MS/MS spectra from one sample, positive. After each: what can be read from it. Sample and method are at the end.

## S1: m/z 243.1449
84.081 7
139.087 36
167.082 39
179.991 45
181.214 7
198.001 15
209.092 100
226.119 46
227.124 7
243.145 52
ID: Tentative composition C10H19N4O3+. Retention time: 5.5 min.

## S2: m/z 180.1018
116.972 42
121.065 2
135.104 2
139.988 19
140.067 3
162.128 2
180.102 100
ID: Likely inorganic or metal-containing ion. (p = 0.80). Retention time: 5.5 min.

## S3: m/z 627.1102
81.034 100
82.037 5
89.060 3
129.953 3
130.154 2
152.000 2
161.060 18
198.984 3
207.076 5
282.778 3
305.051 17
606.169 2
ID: [M+H]+ of C20H28N4O15P2; a weak lead is Cc1cn(C2CC(O)C(COP(=O)(O)OC3OC(n4cc(C)c(=O)[nH]c4=O)CC3COP(=O)(O)O)O2)c(=O)[nH]c1=O or something close to it. (p = 0.52). Retention time: 5.5 min.
Structure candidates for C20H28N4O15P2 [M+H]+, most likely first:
0.22 Cc1cn(C2CC(O)C(COP(=O)(O)OC3CC(n4cc(C)c(=O)[nH]c4=O)OC3COP(=O)(O)O)O2)c(=O)[nH]c1=O
0.06 Cc1cn(C2CC(OP(=O)(O)O)C(COP(=O)(O)OC3CC(n4cc(C)c(=O)[nH]c4=O)OC3CO)O2)c(=O)[nH]c1=O
0.04 Cc1cn(C2CC(O)C(COP(=O)(O)OP(=O)(O)OCC3OC(n4cc(C)c(=O)[nH]c4=O)CC3O)O2)c(=O)[nH]c1=O
0.04 Cc1cn(C2CC(O)C(COP(=O)(O)OC3OC(n4cc(C)c(=O)[nH]c4=O)CC3COP(=O)(O)O)O2)c(=O)[nH]c1=O
0.64 not listed
Peaks:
207.076 C10H11N2O3+
81.034 C5H5O+

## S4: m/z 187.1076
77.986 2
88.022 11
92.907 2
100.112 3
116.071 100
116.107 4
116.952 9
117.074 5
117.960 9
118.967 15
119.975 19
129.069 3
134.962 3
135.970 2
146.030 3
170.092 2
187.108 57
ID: [M+H]+ of C8H14N2O3; a weak lead is Alanyl-proline, CC(N)C(=O)N1CCCC1C(=O)O or something close to it. Likely class: Carboxylic acids and derivatives. (p = 0.55). Retention time: 5.6 min.
Structure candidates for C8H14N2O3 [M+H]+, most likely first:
0.55 Alanyl-proline, CC(N)C(=O)N1CCCC1C(=O)O
0.08 1-[2-(methylamino)acetyl]pyrrolidine-2-carboxylic acid, CNCC(=O)N1CCCC1C(=O)O
0.37 not listed
Peaks:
187.108 precursor
116.107 C6H14NO+ (C2HNO2 lost)
116.071 C5H10NO2+ (C3H5NO lost)

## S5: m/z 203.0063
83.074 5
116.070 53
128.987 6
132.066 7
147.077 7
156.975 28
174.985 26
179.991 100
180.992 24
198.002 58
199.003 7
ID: Formula: undetermined. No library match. Retention time: 5.6 min.

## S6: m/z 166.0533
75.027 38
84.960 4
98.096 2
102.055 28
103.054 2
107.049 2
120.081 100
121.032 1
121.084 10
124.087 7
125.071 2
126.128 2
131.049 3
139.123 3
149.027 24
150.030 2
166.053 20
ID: Tentative composition C5H12NO3S+. Much of the strong signal is not assigned to this ion. Retention time: 5.7 min.

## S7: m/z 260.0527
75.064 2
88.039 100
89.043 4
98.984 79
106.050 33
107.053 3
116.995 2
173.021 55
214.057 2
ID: [M+H]+ of C6H14NO8P, probably glycero-3-phosphoserine, NC(COP(=O)(O)OCC(O)CO)C(=O)O. Likely class: Glycerophospholipids. (p = 0.75). Retention time: 5.7 min.
Structure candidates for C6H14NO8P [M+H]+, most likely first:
0.75 glycero-3-phosphoserine, NC(COP(=O)(O)OCC(O)CO)C(=O)O
0.05 NC(COP(=O)(O)OC(CO)CO)C(=O)O
0.20 not listed
Peaks:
173.021 C3H10O6P+ (C3H5NO2 lost)
106.050 C3H8NO3+
98.984 H4O4P+
88.039 C3H6NO2+

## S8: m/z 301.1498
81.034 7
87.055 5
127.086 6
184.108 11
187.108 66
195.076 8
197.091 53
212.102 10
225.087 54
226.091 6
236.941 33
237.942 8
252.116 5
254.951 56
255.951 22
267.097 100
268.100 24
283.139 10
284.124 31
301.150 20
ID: Ion formula C12H21N4O5+; adduct and structure open. Retention time: 5.8 min.

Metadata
Sample origin: Homo sapiens
Instrument: Q Exactive
Preparation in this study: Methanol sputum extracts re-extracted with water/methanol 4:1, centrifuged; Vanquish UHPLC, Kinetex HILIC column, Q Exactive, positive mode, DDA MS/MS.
Extract: methanol, then water/methanol 4:1
Method: HILIC positive DDA Q Exactive
Material: sputum
Clinical group: cystic fibrosis
Treatment: tobramycin
Study: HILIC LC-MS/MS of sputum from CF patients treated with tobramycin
